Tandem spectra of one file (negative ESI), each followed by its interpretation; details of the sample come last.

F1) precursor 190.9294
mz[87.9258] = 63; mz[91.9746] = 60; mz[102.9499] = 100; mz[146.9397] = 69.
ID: Reads as inorganic or metal-containing ion. Elutes at 15.2 min. CE 53.

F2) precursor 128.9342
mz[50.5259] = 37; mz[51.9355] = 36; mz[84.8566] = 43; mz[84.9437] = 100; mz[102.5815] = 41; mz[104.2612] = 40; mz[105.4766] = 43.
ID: Reads as inorganic or metal-containing ion. The spectrum may be mixed. Elutes at 15.1 min. CE 53.

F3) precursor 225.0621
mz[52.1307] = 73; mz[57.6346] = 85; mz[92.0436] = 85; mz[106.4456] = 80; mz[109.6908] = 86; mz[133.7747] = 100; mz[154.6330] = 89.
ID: Best ion formula, uncertain: C8H9N4O4-. Another ion of the same compound would help confirm this. Much of the strong signal is not assigned to this ion. Elutes at 14.9 min. CE 53.

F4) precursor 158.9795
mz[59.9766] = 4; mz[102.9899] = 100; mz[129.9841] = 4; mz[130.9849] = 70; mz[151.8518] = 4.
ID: Reads as inorganic or metal-containing ion. This scan alone may not settle the call. Elutes at 15.0 min. CE 53.

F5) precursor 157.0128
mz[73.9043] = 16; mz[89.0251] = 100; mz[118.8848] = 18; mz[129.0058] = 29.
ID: Best ion formula, uncertain: C5H2N4NaO-. Another ion of the same compound would help confirm this. Much of the strong signal is not assigned to this ion. Elutes at 15.2 min. CE 53.

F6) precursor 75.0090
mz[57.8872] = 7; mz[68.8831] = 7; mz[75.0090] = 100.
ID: The ion is C2H3O3-. This scan alone may not settle the call. Elutes at 15.0 min. CE 53.

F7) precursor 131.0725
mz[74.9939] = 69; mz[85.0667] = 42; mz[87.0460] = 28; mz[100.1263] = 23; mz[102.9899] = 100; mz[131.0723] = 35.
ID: Losses from the precursor: CH2O2 to 85.0667. No formula scored well. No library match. The spectrum may be mixed. Elutes at 15.2 min. CE 53.

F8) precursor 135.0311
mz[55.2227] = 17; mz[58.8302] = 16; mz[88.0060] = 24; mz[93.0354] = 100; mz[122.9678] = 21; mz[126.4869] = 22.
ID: Best ion formula, uncertain: C5H3N4O-. Much of the strong signal is not assigned to this ion. Elutes at 15.0 min. CE 53.

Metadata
Sample origin: Rattus norvegicus
Mass spectrometer: Thermo Q Exactive Orbitrap
Study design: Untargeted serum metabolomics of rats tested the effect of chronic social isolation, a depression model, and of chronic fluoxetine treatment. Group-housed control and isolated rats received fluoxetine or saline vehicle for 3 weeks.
Treatment: fluoxetine
Material: serum
Time: 3 weeks treatment
Health: control (group housed)
Dose: 15 mg/kg/day
Project: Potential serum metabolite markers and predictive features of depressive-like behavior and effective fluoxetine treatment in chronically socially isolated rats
